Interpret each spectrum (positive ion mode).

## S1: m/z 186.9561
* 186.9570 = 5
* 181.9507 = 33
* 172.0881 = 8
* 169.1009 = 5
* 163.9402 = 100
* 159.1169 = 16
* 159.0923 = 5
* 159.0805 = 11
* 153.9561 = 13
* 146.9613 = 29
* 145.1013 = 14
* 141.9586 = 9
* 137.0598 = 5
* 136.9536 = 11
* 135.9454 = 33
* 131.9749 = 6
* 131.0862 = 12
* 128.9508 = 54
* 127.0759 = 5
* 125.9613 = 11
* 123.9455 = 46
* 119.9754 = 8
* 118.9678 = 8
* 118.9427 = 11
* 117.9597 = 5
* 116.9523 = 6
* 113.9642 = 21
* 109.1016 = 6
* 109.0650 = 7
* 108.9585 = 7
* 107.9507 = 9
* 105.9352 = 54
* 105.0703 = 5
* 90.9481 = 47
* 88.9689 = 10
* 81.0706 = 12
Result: Likely inorganic or metal-containing ion. Estimated probability 0.80. Observed at 815 s.

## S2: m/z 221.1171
* 221.1153 = 42 C13H17O3+ (precursor)
* 203.1429 = 12
* 203.1057 = 14
* 203.0700 = 5
* 193.1224 = 6 C12H17O2+ (loss of CO)
* 179.1062 = 19 C11H15O2+ (loss of C2H2O)
* 175.1481 = 9
* 175.1115 = 21 C12H15O+ (loss of CH2O2)
* 175.0756 = 5 C11H11O2+ (loss of C2H6O)
* 165.0545 = 19 C9H9O3+ (loss of C4H8)
* 161.1323 = 12
* 161.0960 = 32
* 161.0598 = 6 C10H9O2+ (loss of C3H8O)
* 157.1014 = 6 C12H13+ (loss of CH2O2 + H2O)
* 147.1167 = 10 C11H15+ (loss of C2H2O3)
* 147.0806 = 8 C10H11O+ (loss of C3H6O2)
* 137.0598 = 9 C8H9O2+ (loss of C5H8O)
* 133.1012 = 15
* 121.1014 = 5
* 119.0856 = 12 C9H11+ (loss of C4H6O3)
* 109.0652 = 5 C7H9O+ (loss of C6H8O2)
* 107.0859 = 6 C8H11+ (loss of C5H6O3)
* 105.0702 = 12 C8H9+ (loss of C5H8O3)
* 95.0859 = 5 C7H11+ (loss of C6H6O3)
* 93.0704 = 5 C7H9+ (loss of C6H8O3)
* 91.0546 = 5 C7H7+ (loss of C6H10O3)
* 90.9771 = 100
Result: Composition C13H17O3+; not identified further. Estimated probability 0.99. Observed at 816 s.

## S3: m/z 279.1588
* 279.1589 = 23 C16H23O4+ (precursor)
* 261.1852 = 9
* 261.1489 = 31 C16H21O3+ (loss of H2O)
* 261.1088 = 16
* 255.8757 = 10
* 243.1384 = 14 C16H19O2+ (loss of 2 H2O)
* 237.9082 = 26
* 233.1527 = 17
* 233.1157 = 13
* 219.1366 = 23
* 219.1014 = 17 C13H15O3+ (loss of C3H8O)
* 219.0564 = 16
* 215.1429 = 17 C15H19O+ (loss of CH2O2 + H2O)
* 215.1066 = 11 C14H15O2+ (loss of C2H8O2)
* 205.1226 = 11 C13H17O2+ (loss of C3H6O2)
* 201.1276 = 17 C14H17O+ (loss of C2H6O3)
* 201.0913 = 11 C13H13O2+ (loss of C3H10O2)
* 191.1063 = 16 C12H15O2+ (loss of C4H8O2)
* 187.1113 = 12 C13H15O+ (loss of C3H8O3)
* 177.0914 = 11 C11H13O2+ (loss of C5H10O2)
* 173.1324 = 12 C13H17+ (loss of C3H6O4)
* 173.0965 = 13
* 163.0756 = 10 C10H11O2+ (loss of C6H12O2)
* 159.1173 = 17 C12H15+ (loss of C4H8O4)
* 159.0802 = 12 C11H11O+ (loss of C5H12O3)
* 149.0236 = 38 C8H5O3+ (loss of C8H18O)
* 147.0805 = 9 C10H11O+ (loss of C6H12O3)
* 145.1010 = 19
* 135.0805 = 11
* 133.1014 = 11
* 131.0855 = 10 C10H11+ (loss of C6H12O4)
* 121.1014 = 11
* 119.0854 = 12 C9H11+ (loss of C7H12O4)
* 107.0858 = 11 C8H11+ (loss of C8H12O4)
* 105.0701 = 12 C8H9+ (loss of C8H14O4)
* 80.9484 = 100
Result: C16H23O4+; most likely C16H22O4 as [M+H]+. No structure assigned. Estimated probability 0.92. Observed at 817 s.

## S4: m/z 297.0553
* 297.0555 = 100 C14H15Cl2N2O+ (precursor)
* 279.1231 = 3
* 261.1480 = 3
* 255.0082 = 15 C11H9Cl2N2O+ (loss of C3H6)
* 250.9387 = 11
* 233.1537 = 3
* 233.1173 = 3
* 232.9279 = 23
* 219.1377 = 3
* 219.1010 = 2
* 214.9179 = 4
* 211.0074 = 3 C11H9Cl2+ (loss of C3H6N2O)
* 204.9328 = 6
* 201.1274 = 3
* 200.9869 = 21 C9H7Cl2O+ (loss of C5H8N2)
* 191.1070 = 4
* 184.9911 = 4 C9H7Cl2+ (loss of C5H8N2O)
* 177.0910 = 3
* 176.9381 = 3
* 176.0388 = 13 C11H9Cl+•
* 173.1329 = 3
* 172.9921 = 8 C8H7Cl2+ (loss of C6H8N2O)
* 161.0962 = 3
* 159.1170 = 3 C12H15+ (loss of C2Cl2N2O)
* 158.9762 = 43 C7H5Cl2+ (loss of C7H10N2O)
* 158.9274 = 3
* 149.0960 = 3 C10H13O+ (loss of C4H2Cl2N2)
* 145.1012 = 3
* 135.0803 = 2
* 133.1012 = 3
* 119.0856 = 3 C9H11+ (loss of C5H4Cl2N2O)
* 109.0762 = 9 C6H9N2+ (loss of C8H6Cl2O)
* 107.0858 = 3 C8H11+ (loss of C6H4Cl2N2O)
* 95.0858 = 3 C7H11+
* 84.9603 = 3 CH3Cl2+
* 81.0452 = 4 C4H5N2+
Result: Tentatively imazalil, C=CCOC(Cn1ccnc1)c1ccc(Cl)cc1Cl (C14H14Cl2N2O, [M+H]+). Likely class: Benzene and substituted derivatives. Estimated probability 0.64. Observed at 818 s.
Possible structures for C14H14Cl2N2O [M+H]+ (probability): 0.64 imazalil, C=CCOC(Cn1ccnc1)c1ccc(Cl)cc1Cl; 0.36 something else

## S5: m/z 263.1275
* 263.1286 = 100 C15H19O4+ (precursor)
* 245.1527 = 50
* 245.1161 = 72
* 227.1066 = 23 C15H15O2+ (loss of 2 H2O)
* 217.1587 = 22
* 217.1224 = 70 C14H17O2+ (loss of CH2O2)
* 203.1429 = 37
* 203.1067 = 67 C13H15O2+ (loss of C2H4O2)
* 203.0710 = 21 C12H11O3+ (loss of C3H8O)
* 199.1119 = 34 C14H15O+ (loss of CH2O2 + H2O)
* 189.1272 = 35 C13H17O+ (loss of C2H2O3)
* 189.0912 = 24 C12H13O2+ (loss of C3H6O2)
* 185.1329 = 21 C14H17+ (loss of CH2O4)
* 185.0972 = 19 C13H13O+ (loss of C2H6O3)
* 175.1120 = 43 C12H15O+ (loss of C3H4O3)
* 175.0758 = 24 C11H11O2+ (loss of C4H8O2)
* 173.0959 = 17
* 171.1167 = 36 C13H15+ (loss of C2H4O4)
* 161.1324 = 18 C12H17+ (loss of C3H2O4)
* 161.0957 = 33
* 159.1167 = 26 C12H15+ (loss of C3H4O4)
* 157.1011 = 37 C12H13+ (loss of C3H6O4)
* 151.0753 = 16 C9H11O2+ (loss of C6H8O2)
* 147.1173 = 24 C11H15+ (loss of C4H4O4)
* 147.0805 = 24 C10H11O+ (loss of C5H8O3)
* 145.1013 = 25
* 143.0855 = 29 C11H11+ (loss of C4H8O4)
* 135.0800 = 18
* 133.1011 = 28
* 131.0858 = 20 C10H11+ (loss of C5H8O4)
* 123.0806 = 17
* 121.1013 = 19
* 119.0857 = 37 C9H11+ (loss of C6H8O4)
* 109.0650 = 16 C7H9O+ (loss of C8H10O3)
* 107.0858 = 17 C8H11+ (loss of C7H8O4)
* 105.0703 = 19 C8H9+ (loss of C7H10O4)
Result: Composition C15H19O4+; not identified further. Estimated probability 1.00. Observed at 820 s.

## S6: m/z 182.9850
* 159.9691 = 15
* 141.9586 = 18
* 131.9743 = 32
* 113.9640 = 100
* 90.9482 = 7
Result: Likely inorganic or metal-containing ion. This scan alone may not settle the call. Estimated probability 0.78. Observed at 820 s.

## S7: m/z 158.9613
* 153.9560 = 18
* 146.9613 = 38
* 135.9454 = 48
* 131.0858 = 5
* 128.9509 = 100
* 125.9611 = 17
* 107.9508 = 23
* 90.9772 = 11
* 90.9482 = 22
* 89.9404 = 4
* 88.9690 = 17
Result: Likely inorganic or metal-containing ion. Estimated probability 0.80. Observed at 831 s.

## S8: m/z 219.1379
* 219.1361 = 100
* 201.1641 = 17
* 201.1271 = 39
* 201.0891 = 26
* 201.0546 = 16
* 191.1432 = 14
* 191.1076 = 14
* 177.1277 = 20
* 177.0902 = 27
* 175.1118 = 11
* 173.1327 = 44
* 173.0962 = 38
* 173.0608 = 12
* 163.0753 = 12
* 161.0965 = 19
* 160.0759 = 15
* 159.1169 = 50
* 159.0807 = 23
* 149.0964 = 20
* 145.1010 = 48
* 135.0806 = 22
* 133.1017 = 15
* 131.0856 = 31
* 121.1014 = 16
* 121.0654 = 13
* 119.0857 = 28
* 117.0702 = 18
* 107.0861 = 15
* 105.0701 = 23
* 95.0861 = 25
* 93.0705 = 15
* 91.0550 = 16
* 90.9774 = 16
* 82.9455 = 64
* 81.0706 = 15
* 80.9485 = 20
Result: Precursor loses H2O to 201.1271, C3H6 to 177.0902, CH2O2 to 173.1327, C2H4O2 to 159.1169. Fragments with one fitting formula: 173.1327 C13H17+, 159.1169 C12H15+, 149.0964 C10H13O+, 131.0856 C10H11+, 119.0857 C9H11+, 117.0702 C9H9+, 107.0861 C8H11+, 105.0701 C8H9+, 95.0861 C7H11+. No formula scored well. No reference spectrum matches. Observed at 833 s.

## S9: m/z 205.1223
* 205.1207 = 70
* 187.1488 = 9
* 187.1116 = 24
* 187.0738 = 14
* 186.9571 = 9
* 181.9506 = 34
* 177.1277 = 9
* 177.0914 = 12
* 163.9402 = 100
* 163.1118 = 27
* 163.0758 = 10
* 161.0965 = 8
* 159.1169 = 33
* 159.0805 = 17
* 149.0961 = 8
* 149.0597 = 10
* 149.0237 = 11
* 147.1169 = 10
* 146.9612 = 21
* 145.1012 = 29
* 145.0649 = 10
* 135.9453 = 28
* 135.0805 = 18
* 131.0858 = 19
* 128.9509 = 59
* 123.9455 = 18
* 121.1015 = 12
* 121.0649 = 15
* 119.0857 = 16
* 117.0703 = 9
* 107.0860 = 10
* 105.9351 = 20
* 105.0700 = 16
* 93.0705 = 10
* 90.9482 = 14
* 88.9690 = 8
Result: Precursor loses H2O to 187.1116, C2H2O to 163.1118, CH2O2 to 159.1169, C2H6O to 159.0805. Fragments with one fitting formula: 163.1118 C11H15O+, 159.1169 C12H15+, 149.0961 C10H13O+, 147.1169 C11H15+, 131.0858 C10H11+, 121.0649 C8H9O+, 119.0857 C9H11+, 117.0703 C9H9+, 107.0860 C8H11+, 105.0700 C8H9+. No formula scored well. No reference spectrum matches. Observed at 837 s.

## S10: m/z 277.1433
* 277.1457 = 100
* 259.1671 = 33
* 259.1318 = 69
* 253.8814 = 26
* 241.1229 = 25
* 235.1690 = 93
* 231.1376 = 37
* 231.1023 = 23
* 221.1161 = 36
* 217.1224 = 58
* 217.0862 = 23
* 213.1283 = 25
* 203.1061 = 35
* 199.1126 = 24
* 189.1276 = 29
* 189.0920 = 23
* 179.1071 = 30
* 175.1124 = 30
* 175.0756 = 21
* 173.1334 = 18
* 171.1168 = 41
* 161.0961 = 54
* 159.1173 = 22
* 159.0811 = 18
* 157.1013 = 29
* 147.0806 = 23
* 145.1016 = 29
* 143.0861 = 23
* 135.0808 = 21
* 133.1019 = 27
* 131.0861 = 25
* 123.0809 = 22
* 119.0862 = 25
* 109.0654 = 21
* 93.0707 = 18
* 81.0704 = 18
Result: Precursor loses 2 H2O to 241.1229, CH2O2 to 231.1376, C2H4O2 to 217.1224, C6H10O4 to 131.0861. Fragments with one fitting formula: 171.1168 C13H15+, 159.1173 C12H15+, 157.1013 C12H13+, 143.0861 C11H11+, 131.0861 C10H11+. No formula scored well. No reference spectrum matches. Observed at 845 s.

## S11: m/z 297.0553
* 297.0555 = 100 C14H15Cl2N2O+ (precursor)
* 279.1602 = 5
* 261.1484 = 4
* 255.0088 = 17 C11H9Cl2N2O+ (loss of C3H6)
* 250.9389 = 18
* 233.1170 = 5
* 232.9280 = 34
* 222.9433 = 4
* 219.1009 = 4
* 215.1066 = 5
* 214.9182 = 6
* 204.9329 = 9
* 200.9871 = 20 C9H7Cl2O+ (loss of C5H8N2)
* 191.1063 = 4
* 177.0900 = 4
* 176.9381 = 6
* 176.0387 = 14 C11H9Cl+•
* 175.1116 = 4 C12H15O+ (loss of C2Cl2N2)
* 173.0956 = 6
* 172.9917 = 8 C8H7Cl2+ (loss of C6H8N2O)
* 159.1169 = 4 C12H15+ (loss of C2Cl2N2O)
* 158.9763 = 46 C7H5Cl2+ (loss of C7H10N2O)
* 158.9280 = 4
* 149.0964 = 4 C10H13O+ (loss of C4H2Cl2N2)
* 145.1021 = 4
* 135.0806 = 4
* 125.0598 = 4
* 123.0806 = 4
* 121.1013 = 4
* 109.0763 = 9 C6H9N2+ (loss of C8H6Cl2O)
* 107.0857 = 5 C8H11+ (loss of C6H4Cl2N2O)
* 97.0649 = 4 C6H9O+ (loss of C8H6Cl2N2)
* 95.0858 = 5 C7H11+
* 95.0493 = 4 C6H7O+
* 84.9603 = 7 CH3Cl2+
* 81.0452 = 4 C4H5N2+
Result: Tentatively imazalil, C=CCOC(Cn1ccnc1)c1ccc(Cl)cc1Cl (C14H14Cl2N2O, [M+H]+). Likely class: Benzene and substituted derivatives. Estimated probability 0.63. Observed at 852 s.
Possible structures for C14H14Cl2N2O [M+H]+ (probability): 0.63 imazalil, C=CCOC(Cn1ccnc1)c1ccc(Cl)cc1Cl; 0.37 something else

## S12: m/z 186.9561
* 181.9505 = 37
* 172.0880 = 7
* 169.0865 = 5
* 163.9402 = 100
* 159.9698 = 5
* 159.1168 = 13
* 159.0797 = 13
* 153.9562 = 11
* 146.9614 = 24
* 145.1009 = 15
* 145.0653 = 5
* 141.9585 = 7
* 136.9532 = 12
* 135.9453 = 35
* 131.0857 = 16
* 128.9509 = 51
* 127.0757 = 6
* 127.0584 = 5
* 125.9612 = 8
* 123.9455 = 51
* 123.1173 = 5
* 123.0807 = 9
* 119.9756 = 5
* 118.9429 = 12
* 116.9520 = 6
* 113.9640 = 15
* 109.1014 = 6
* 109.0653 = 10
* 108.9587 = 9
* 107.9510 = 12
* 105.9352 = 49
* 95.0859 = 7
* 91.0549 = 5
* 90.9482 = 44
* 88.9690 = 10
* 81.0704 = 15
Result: Likely inorganic or metal-containing ion. Estimated probability 0.80. Observed at 852 s.

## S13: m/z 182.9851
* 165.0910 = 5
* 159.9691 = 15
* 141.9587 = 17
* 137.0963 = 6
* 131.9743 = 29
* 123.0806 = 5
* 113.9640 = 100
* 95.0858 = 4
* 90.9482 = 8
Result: Likely inorganic or metal-containing ion. This scan alone may not settle the call. Estimated probability 0.78. Observed at 853 s.

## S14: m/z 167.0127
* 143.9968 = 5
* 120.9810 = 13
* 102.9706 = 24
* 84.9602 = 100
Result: Likely inorganic or metal-containing ion. Estimated probability 0.80. Observed at 854 s.

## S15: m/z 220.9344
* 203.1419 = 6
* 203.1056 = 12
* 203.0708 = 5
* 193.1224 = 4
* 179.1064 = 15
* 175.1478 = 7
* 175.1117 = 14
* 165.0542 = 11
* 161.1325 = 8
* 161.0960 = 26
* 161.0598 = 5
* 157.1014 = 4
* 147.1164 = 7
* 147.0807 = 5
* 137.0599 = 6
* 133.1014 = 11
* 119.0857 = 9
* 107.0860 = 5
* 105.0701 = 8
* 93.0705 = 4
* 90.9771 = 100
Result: No formula scored well. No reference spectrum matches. Observed at 867 s.

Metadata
Source given for the study: environmental samples
Instrument: Q Exactive
Preparation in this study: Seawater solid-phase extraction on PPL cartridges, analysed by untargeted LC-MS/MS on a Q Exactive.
Material: coastal sea water DOM
Extract: PPL solid-phase extraction
Project: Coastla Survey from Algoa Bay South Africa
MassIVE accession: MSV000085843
